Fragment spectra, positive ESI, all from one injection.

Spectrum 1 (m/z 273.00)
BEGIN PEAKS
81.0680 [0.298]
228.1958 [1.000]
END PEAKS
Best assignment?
Likely inorganic or metal-containing ion. A better scan would help confirm this. Estimated probability 0.78. Retention time: 1111 s.

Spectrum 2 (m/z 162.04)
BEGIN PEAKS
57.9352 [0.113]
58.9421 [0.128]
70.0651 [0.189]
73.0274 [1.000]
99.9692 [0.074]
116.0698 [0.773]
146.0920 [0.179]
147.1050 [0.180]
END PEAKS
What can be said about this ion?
Unassigned. Retention time: 1111 s.

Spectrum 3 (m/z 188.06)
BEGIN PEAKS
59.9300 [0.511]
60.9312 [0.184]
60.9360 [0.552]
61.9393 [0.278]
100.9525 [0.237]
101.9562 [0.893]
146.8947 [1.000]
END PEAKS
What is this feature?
Likely inorganic or metal-containing ion. Estimated probability 0.80. Retention time: 1112 s.

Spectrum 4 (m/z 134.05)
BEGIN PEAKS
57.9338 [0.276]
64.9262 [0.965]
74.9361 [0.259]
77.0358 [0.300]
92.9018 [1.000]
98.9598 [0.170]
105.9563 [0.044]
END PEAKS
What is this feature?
Likely inorganic or metal-containing ion. Estimated probability 0.80. Retention time: 1112 s.

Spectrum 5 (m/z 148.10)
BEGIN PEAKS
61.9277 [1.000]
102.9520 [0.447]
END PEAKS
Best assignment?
Likely inorganic or metal-containing ion. A better scan would help confirm this. Estimated probability 0.78. Retention time: 1112 s.

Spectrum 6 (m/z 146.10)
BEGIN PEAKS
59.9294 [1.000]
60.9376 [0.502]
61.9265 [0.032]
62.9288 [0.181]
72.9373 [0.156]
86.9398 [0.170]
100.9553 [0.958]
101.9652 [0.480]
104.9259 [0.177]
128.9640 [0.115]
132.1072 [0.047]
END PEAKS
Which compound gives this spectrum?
Likely inorganic or metal-containing ion. Estimated probability 0.80. Retention time: 1112 s.

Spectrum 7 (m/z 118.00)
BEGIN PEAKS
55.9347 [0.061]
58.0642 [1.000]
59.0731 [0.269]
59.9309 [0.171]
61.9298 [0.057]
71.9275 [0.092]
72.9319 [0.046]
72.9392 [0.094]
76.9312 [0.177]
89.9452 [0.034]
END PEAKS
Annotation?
Likely inorganic or metal-containing ion. A better scan would help confirm this. Estimated probability 0.78. Retention time: 1113 s.

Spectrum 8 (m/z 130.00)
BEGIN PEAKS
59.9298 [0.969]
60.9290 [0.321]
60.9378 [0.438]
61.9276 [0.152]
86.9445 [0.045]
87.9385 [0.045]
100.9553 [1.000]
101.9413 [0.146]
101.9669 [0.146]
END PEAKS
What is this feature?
Likely inorganic or metal-containing ion. Estimated probability 0.80. Retention time: 1113 s.

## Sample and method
Organism or sample type: Mus musculus
Acquired on: ABI Sciex 5600 TripleTOF
Sample: treatment: none (chow diet); genotype: wild type; material: serum; chromatography: Reversed phase; ACQUITY UPLC BEH C18 (100 x 2.1mm,1.7um)
Study: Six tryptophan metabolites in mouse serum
